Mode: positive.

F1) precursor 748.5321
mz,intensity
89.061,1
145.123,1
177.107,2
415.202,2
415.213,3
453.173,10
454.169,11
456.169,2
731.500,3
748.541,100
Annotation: By mass alone: 145.123 C8H17O2+, 89.061 C4H9O2+. No formula scored well. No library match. Retention 0.6 min.

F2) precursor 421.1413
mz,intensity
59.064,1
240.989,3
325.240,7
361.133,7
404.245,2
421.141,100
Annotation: Ion formula probably C23H26KO5+. This ion alone may not settle the call. Retention 1.1 min.

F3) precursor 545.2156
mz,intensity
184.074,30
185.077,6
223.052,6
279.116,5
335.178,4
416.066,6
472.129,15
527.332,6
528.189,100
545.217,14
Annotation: Ranked ion formulas (unconfirmed): C31H30N4NaO4+ (score 0.14, explains 89%). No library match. Retention 1.3 min.

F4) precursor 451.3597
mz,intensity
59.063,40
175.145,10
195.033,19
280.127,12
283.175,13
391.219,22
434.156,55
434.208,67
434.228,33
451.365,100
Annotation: Ion formula probably C24H51O7+. This ion alone may not settle the call. Retention 1.9 min.

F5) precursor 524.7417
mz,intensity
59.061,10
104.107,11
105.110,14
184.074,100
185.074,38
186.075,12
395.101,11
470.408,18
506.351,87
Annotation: By mass alone: 104.107 C5H14NO+, 59.061 C2H7N2+. No formula scored well. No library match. Retention 2.1 min.

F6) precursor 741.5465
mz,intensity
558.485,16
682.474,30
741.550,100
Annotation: Composition C39H79N2NaO7P+; not identified further. Retention 5.7 min.

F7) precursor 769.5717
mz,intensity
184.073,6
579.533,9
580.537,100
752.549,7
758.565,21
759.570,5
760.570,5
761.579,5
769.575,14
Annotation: Ion formula probably C40H83NO10P+. Retention 6.4 min.

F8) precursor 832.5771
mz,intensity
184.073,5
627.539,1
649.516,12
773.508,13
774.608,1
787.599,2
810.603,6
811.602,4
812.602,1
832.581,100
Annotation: Probably PC 38:4, C46H84NO8P, as [M+Na]+. This ion alone may not settle the call. Retention 7.0 min.
Peaks:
- 773.508 C43H75NaO8P+ loss of C3H9N
- 832.581 C46H84NNaO8P+ precursor

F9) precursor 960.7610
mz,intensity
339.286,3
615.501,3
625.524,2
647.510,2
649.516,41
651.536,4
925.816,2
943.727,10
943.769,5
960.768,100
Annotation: Ion formula probably C61H102NO7+. This ion alone may not settle the call. Retention 9.8 min.
Peaks:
- 615.501 C39H67O5+
- 649.516 C43H69O4+
- 651.536 C43H71O4+
- 943.769 C61H101NO6+•
- 960.768 C61H102NO7+ precursor

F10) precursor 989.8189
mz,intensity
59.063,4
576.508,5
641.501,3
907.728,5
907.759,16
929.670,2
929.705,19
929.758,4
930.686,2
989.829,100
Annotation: Ion formula probably C63H109N2O6+. This ion alone may not settle the call. Retention 10.4 min.

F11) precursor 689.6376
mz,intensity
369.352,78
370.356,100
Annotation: Ranked ion formulas (unconfirmed): C40H85N2O6+ (score 0.15, explains 96%). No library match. Retention 10.4 min.

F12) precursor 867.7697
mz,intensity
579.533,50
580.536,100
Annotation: Ion formula probably C55H104NaO5+. This ion alone may not settle the call. Retention 11.0 min.

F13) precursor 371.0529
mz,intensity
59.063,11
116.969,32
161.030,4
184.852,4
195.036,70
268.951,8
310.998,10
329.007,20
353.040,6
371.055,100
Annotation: Likely metal adduct ion. Retention 13.0 min.

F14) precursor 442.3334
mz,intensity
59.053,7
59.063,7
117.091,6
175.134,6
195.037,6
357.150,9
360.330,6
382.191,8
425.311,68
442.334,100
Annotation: Ranked ion formulas (unconfirmed): C25H48NO3S+ (score 0.44, explains 42%). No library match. Retention 15.0 min.

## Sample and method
Organism or sample type: Homo sapiens
Sample: material: serum; clinical group: no significant arthralgia, stayed on therapy; method: positive mode; time: baseline; treatment: before aromatase inhibitor therapy
Project: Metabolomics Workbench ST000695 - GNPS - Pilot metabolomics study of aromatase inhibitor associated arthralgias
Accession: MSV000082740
